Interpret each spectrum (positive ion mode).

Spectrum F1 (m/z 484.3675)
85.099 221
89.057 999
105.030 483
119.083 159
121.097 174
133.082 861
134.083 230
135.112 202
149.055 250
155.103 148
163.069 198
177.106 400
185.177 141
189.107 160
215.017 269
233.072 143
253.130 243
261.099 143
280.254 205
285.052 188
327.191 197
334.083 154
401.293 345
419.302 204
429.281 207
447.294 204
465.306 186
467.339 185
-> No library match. Formula: undetermined. By mass alone: 135.112 C5H15N2O2+, 121.097 C4H13N2O2+. It comes off at 6.4 min.

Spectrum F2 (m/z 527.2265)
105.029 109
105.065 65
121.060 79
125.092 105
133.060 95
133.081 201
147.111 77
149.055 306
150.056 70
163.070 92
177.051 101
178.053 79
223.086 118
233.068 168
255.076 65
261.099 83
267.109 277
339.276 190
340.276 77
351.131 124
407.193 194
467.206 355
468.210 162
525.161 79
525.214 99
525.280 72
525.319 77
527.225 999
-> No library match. Formula: undetermined. Precursor loses C2H4O2 to 467.206. By mass alone: 105.065 C3H9N2O2+. It comes off at 6.5 min.

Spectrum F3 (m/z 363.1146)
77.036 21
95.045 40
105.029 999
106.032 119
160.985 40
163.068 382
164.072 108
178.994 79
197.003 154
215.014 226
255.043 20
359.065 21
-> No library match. Ranked ion formulas (unconfirmed): C14H24N2O5PS+ 0.11. It comes off at 6.6 min.

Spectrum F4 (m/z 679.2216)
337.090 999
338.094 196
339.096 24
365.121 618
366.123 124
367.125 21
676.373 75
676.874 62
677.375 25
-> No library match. Ranked ion formulas (unconfirmed): C27H39N2O18+ 0.18. It comes off at 6.6 min.

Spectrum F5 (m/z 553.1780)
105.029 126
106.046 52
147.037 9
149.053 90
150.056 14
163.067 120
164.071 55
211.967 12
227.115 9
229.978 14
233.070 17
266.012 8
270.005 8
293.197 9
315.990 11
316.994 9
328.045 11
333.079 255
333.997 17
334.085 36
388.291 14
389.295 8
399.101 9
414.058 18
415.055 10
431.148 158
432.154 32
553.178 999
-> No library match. Ranked ion formulas (unconfirmed): C24H33N4O7S2+ 0.27. It comes off at 6.8 min.

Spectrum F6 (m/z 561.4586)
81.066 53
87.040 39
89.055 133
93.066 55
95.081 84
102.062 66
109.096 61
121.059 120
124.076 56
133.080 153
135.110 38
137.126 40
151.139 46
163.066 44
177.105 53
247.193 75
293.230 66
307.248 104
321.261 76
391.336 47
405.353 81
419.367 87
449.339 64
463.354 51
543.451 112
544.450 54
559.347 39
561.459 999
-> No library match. Formula: undetermined. Precursor loses H2O to 543.451. It comes off at 6.9 min.

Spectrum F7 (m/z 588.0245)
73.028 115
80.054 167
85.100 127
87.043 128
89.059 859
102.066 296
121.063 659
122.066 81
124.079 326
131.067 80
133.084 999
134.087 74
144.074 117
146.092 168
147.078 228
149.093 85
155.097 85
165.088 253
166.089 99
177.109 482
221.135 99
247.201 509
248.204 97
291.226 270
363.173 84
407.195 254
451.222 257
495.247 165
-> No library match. Formula: undetermined. By mass alone: 89.059 C4H9O2+, 73.028 C3H5O2+. Often a marker: 89.059 (polyethylene glycol unit); isomers are possible. It comes off at 6.9 min.

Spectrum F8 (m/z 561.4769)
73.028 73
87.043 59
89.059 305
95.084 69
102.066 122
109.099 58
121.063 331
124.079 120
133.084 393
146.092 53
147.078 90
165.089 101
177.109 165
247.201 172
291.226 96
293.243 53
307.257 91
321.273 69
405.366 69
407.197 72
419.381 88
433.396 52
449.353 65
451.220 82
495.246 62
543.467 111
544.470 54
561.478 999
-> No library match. Formula: undetermined. Precursor loses H2O to 543.467. By mass alone: 89.059 C4H9O2+, 87.043 C4H7O2+, 73.028 C3H5O2+. Often a marker: 89.059 (polyethylene glycol unit); isomers are possible. It comes off at 6.9 min.

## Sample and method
Species: Homo sapiens
Instrument: maXis
Study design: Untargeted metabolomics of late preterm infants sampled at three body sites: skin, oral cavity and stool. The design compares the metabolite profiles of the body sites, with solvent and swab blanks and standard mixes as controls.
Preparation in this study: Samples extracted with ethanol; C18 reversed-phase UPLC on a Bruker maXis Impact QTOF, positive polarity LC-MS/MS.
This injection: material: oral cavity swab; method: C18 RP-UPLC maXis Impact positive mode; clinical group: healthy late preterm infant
